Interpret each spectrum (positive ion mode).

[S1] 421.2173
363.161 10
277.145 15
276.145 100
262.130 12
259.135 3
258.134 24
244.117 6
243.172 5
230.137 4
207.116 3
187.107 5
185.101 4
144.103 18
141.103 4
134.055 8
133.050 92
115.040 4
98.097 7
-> Small ions: 144.103 C7H14NO2+, 98.097 C6H12N+. It comes off at 2.7 min.

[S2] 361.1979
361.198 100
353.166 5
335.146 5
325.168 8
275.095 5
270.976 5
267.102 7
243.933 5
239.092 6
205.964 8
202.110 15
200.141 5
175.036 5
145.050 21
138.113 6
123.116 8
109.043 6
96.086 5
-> Ion formula probably C19H30NaO5+. This ion alone may not settle the call. It comes off at 5.7 min.

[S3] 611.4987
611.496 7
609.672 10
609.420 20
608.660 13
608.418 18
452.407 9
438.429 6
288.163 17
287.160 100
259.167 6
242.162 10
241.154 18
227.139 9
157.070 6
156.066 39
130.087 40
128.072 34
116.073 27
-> Small ions: 130.087 C6H12NO2+, 128.072 C6H10NO2+. It comes off at 9.7 min.

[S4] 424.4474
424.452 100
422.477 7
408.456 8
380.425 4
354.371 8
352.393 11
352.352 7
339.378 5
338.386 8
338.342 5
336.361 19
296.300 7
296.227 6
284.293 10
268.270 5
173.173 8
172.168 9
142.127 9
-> Unknown. It comes off at 9.9 min.

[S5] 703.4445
701.412 29
699.563 6
663.458 44
663.417 6
607.388 100 C36H57NaO4P+ (C6H8O lost)
607.328 7
551.328 92
496.269 5
495.264 99
495.214 8
440.208 5
439.201 36 C24H33NaO4P+
324.362 5
266.256 5
-> Ion formula probably C42H65NaO5P+. It comes off at 10.2 min.

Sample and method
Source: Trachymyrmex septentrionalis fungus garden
Instrument: maXis
This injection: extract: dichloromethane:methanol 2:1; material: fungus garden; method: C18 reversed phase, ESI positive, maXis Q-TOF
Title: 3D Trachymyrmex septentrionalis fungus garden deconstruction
